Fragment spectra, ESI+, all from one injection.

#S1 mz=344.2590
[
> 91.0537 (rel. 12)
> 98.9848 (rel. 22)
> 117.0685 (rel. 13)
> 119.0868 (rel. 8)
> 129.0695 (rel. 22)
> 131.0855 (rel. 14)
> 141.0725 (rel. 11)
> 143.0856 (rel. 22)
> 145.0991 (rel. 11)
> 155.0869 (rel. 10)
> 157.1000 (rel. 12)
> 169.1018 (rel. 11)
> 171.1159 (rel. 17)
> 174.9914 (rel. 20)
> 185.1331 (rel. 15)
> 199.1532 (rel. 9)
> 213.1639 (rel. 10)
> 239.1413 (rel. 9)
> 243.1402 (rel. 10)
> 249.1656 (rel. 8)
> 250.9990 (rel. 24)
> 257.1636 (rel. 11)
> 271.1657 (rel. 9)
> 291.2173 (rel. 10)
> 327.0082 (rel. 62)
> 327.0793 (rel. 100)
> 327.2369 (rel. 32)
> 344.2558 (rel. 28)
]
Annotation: By mass alone: 169.1018 C13H13+, 143.0856 C11H11+, 131.0855 C10H11+, 129.0695 C10H9+, 91.0537 C7H7+. Formula: undetermined. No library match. Elutes at 121 s.

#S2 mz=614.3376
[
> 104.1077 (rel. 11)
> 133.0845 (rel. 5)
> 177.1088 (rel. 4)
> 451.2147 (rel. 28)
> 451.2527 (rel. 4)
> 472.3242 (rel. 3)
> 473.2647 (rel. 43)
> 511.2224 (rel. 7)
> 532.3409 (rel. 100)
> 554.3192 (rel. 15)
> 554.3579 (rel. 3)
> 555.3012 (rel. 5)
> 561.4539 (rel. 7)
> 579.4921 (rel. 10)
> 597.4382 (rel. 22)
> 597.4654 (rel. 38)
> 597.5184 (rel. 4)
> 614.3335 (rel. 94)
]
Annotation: Neutral losses: C2H4O2 to 554.3192. By mass alone: 104.1077 C5H14NO+. Formula: undetermined. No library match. Elutes at 123 s.

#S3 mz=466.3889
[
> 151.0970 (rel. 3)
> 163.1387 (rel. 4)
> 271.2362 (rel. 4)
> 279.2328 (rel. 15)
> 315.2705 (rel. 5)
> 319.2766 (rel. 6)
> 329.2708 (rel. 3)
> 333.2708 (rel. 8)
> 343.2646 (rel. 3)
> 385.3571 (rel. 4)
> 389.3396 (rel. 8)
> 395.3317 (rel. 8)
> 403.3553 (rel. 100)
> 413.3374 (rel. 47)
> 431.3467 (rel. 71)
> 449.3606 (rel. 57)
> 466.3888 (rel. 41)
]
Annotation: Tentatively the lipid FA 28:4;O2 (C28H48O4, [M+NH4]+). Elutes at 115 s.
Annotated peaks: 466.3888 = C28H52NO4+ precursor | 449.3606 = C28H49O4+ loss of NH3 | 403.3553 = C27H47O2+ loss of CH5NO2 | 395.3317 = C28H43O+ loss of H9NO3 | 389.3396 = C26H45O2+ loss of C2H7NO2 | 279.2328 = C18H31O2+

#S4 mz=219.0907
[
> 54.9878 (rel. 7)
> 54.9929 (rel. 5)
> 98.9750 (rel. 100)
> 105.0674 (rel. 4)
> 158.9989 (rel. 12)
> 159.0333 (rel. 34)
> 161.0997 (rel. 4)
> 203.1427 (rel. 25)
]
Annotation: Likely metal adduct ion. Elutes at 132 s.

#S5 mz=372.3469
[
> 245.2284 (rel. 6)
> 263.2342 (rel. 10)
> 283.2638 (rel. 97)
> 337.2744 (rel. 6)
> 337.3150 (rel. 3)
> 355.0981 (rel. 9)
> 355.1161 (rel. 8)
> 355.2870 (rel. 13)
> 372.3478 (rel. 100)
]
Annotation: Best ion formula, uncertain: C22H46NO3+. Elutes at 129 s.
Candidates, with the chance of each: 3-hydroxybutyl (Z)-octadec-9-enoate, CCCCCCCCC=CCCCCCCCC(=O)OCCC(C)O as [M+NH4]+: 0.22 | 2-hexadecanoyloxyethyl-(2-hydroxyethyl)-dimethylazanium, CCCCCCCCCCCCCCCC(=O)OCC[N+](C)(C)CCO as [M]+: 0.09 | 2-hydroxybutyl (Z)-octadec-9-enoate, CCCCCCCCC=CCCCCCCCC(=O)OCC(O)CC as [M+NH4]+: 0.06 | other: 0.63
Annotated peaks: 372.3478 = C22H46NO3+ precursor | 283.2638 = C18H35O2+ loss of C4H11NO

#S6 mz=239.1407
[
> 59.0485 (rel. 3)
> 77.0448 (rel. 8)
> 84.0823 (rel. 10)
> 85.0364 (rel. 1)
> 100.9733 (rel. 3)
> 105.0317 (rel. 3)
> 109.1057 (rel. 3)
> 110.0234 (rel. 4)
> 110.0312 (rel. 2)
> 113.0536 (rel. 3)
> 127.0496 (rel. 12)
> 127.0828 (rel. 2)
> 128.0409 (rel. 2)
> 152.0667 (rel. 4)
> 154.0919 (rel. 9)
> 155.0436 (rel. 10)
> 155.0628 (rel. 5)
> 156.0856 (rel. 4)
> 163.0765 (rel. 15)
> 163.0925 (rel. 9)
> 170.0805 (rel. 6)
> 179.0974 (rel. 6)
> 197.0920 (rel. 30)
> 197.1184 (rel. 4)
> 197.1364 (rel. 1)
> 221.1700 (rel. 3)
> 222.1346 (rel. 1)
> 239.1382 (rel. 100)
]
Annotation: By mass alone: 110.0234 C5H4NO2+, 59.0485 C3H7O+. Formula: undetermined. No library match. Elutes at 132 s.

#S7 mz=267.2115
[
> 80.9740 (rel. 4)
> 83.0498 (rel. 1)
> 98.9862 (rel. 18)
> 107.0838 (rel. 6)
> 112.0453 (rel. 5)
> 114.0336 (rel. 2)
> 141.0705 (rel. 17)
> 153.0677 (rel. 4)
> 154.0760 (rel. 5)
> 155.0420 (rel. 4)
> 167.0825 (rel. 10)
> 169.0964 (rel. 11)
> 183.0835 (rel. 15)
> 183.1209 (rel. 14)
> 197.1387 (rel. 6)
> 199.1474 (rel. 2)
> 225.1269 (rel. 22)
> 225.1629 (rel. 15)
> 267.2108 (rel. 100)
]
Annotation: By mass alone: 141.0705 C11H9+. Formula: undetermined. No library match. Elutes at 119 s.

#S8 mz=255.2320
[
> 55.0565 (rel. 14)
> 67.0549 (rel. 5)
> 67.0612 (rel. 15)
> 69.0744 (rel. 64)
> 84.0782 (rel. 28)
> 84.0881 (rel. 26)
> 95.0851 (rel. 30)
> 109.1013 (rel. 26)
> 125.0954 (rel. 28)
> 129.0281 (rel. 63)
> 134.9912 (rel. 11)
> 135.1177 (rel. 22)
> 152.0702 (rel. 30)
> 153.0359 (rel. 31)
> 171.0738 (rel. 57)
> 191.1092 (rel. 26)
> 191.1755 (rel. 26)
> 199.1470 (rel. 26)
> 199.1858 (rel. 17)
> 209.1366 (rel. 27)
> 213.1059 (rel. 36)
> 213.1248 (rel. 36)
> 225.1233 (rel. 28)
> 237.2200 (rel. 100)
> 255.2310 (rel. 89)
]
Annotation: Ion formula C16H31O2+; adduct and structure open. Elutes at 132 s.

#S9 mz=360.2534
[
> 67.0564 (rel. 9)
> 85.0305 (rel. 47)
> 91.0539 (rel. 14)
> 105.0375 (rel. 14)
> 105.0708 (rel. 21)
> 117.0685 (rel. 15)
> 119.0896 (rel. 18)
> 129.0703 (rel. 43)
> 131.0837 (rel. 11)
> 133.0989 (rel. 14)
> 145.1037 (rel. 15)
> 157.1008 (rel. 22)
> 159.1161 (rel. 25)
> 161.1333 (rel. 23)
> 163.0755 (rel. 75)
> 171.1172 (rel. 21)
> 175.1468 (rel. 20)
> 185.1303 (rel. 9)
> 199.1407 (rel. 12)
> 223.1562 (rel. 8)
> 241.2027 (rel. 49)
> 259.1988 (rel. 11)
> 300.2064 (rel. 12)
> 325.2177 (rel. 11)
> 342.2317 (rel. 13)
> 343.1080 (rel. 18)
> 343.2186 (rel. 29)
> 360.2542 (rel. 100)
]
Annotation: Best ion formula, uncertain: C22H34NO3+. Elutes at 129 s.
Candidates for C22H33NO3 [M+H]+, with the chance of each: ajaconine, C=C1C2CCC3(C4CC5C6(C)CCCC5(C(O4)N(CCO)C6)C3C2)C1O: 0.09 | other: 0.91
Annotated peaks: 360.2542 = C22H34NO3+ precursor | 325.2177 = C22H29O2+ loss of H2O + NH3 | 300.2064 = C20H28O2+• | 223.1562 = C13H21NO2+• | 171.1172 = C13H15+ | 163.0755 = C10H11O2+ | 161.1333 = C12H17+ | 159.1161 = C12H15+ | 157.1008 = C12H13+ | 129.0703 = C10H9+ | 105.0708 = C8H9+ | 91.0539 = C7H7+

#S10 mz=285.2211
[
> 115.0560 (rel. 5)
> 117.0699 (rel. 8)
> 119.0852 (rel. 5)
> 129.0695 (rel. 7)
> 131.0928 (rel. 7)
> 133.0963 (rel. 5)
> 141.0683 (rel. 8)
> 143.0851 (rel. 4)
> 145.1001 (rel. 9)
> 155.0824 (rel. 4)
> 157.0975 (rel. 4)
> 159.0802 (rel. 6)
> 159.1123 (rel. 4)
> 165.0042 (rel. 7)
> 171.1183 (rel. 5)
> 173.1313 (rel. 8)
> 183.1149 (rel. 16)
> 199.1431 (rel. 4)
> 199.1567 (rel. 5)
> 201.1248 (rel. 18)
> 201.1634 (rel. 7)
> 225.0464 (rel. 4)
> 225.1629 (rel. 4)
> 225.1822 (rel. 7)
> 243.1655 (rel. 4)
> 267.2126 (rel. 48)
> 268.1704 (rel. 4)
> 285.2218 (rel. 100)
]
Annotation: By mass alone: 143.0851 C11H11+, 129.0695 C10H9+, 119.0852 C9H11+, 117.0699 C9H9+. Formula: undetermined. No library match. Elutes at 119 s.

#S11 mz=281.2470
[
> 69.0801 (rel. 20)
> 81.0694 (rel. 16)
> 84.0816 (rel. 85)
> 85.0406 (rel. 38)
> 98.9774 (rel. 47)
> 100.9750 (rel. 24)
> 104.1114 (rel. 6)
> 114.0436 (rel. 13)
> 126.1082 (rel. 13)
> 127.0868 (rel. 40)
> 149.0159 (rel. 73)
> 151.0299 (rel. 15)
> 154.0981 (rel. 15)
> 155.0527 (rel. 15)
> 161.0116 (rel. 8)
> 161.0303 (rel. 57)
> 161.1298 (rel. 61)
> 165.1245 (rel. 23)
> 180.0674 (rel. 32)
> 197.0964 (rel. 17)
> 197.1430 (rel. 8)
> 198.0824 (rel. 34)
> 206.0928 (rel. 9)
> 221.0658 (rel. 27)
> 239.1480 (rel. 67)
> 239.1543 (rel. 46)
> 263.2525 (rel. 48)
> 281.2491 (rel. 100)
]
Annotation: By mass alone: 81.0694 C6H9+. Formula: undetermined. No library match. Elutes at 106 s.

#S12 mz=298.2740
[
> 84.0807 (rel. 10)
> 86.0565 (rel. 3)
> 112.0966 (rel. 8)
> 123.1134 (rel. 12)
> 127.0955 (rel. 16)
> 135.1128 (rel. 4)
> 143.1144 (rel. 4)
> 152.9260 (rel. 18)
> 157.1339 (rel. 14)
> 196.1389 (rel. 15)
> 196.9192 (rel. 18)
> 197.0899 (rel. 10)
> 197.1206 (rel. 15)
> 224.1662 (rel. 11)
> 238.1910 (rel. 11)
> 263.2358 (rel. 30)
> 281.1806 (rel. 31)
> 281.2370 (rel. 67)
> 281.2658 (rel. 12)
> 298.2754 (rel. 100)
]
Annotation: Ion formula C18H36NO2+; adduct and structure open. Elutes at 114 s.

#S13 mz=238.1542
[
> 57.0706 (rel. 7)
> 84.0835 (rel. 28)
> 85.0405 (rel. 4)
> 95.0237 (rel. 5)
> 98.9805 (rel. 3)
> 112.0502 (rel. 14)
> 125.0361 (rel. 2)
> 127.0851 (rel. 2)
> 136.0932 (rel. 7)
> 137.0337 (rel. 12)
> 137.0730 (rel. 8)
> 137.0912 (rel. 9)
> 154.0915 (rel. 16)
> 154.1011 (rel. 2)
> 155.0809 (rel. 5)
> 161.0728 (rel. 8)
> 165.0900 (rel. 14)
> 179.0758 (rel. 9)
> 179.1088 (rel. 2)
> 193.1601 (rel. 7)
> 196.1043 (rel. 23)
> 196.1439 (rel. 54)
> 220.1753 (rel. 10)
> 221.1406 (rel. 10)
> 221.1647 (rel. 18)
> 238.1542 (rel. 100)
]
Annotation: Neutral losses: C2H2O to 196.1439. By mass alone: 95.0237 C4H3N2O+, 85.0405 C3H5N2O+, 57.0706 C4H9+. Formula: undetermined. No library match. Elutes at 114 s.

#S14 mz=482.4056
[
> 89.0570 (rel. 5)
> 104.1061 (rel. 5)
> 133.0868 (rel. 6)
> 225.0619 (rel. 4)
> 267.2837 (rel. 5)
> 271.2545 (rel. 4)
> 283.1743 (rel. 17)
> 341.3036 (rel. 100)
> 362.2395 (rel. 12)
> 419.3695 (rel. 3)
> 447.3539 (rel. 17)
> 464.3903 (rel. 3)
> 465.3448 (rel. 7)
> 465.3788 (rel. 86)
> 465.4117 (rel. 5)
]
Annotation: Likely formula C25H52O7 ([M+NH4]+, ion C25H56NO7+). Elutes at 132 s.

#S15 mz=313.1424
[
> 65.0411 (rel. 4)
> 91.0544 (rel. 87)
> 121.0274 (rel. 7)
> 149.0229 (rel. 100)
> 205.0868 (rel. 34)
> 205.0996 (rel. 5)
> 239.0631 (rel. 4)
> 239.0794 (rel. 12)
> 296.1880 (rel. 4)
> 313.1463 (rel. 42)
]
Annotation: [M+H]+ of C19H20O4; probably Benzyl butyl phthalate, CCCCOC(=O)c1ccccc1C(=O)OCc1ccccc1 or a near isomer. Likely class: Benzene and substituted derivatives. Elutes at 114 s.
Candidates for C19H20O4 [M+H]+, with the chance of each: Benzyl butyl phthalate, CCCCOC(=O)c1ccccc1C(=O)OCc1ccccc1: 0.45 | other: 0.55
Annotated peaks: 313.1463 = C19H21O4+ precursor | 205.0868 = C12H13O3+ | 149.0229 = C8H5O3+ | 121.0274 = C7H5O2+ | 91.0544 = C7H7+

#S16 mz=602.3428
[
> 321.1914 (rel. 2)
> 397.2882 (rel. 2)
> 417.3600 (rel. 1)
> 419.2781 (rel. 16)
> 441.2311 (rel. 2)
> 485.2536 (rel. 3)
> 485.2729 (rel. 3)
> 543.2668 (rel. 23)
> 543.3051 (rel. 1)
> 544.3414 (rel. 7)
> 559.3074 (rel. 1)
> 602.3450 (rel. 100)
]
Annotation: Tentatively the lipid PC 20:1;O (C28H54NO9P, [M+Na]+). Elutes at 112 s.
Annotated peaks: 602.3450 = C28H54NNaO9P+ precursor | 544.3414 = C28H51NO7P+ loss of H3NaO2 | 543.2668 = C25H45NaO9P+ loss of C3H9N | 397.2882 = C23H42O3P+

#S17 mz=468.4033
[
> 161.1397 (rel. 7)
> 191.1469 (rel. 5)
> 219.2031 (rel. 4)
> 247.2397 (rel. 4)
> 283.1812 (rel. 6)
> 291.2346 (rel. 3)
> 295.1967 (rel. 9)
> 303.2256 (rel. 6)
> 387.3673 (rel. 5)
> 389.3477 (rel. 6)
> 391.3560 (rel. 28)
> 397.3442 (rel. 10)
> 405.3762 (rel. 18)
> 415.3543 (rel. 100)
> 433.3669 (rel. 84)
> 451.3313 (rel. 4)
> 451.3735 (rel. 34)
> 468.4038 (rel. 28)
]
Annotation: Neutral losses: H2O + NH3 to 433.3669. By mass alone: 161.1397 C6H17N4O+. Formula: undetermined. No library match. Elutes at 130 s.

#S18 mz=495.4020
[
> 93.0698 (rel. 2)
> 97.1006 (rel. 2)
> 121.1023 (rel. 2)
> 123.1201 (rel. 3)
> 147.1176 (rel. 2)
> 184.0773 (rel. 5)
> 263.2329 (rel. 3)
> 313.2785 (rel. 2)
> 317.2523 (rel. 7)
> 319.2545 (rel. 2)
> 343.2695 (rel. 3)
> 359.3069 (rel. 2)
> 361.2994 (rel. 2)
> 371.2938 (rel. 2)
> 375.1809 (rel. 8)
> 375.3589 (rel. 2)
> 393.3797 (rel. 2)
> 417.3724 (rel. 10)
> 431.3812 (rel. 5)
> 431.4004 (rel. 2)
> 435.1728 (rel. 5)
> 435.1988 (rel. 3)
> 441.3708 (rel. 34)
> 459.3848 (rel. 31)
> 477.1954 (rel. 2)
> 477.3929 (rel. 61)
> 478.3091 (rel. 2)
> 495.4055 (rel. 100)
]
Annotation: Neutral losses: H2O to 477.3929, 3 H2O to 441.3708. Formula: undetermined. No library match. Elutes at 104 s.

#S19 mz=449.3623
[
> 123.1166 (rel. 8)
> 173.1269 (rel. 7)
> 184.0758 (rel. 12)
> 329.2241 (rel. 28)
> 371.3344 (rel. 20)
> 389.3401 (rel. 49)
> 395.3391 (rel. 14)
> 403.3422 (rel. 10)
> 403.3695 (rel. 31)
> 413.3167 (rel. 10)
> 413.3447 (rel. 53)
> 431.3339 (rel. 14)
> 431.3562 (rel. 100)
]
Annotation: Neutral losses: C2H4O2 to 389.3401. By mass alone: 123.1166 C9H15+. Formula: undetermined. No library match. Elutes at 106 s.

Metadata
Organism: Homo sapiens
Sample: material: plasma
Title: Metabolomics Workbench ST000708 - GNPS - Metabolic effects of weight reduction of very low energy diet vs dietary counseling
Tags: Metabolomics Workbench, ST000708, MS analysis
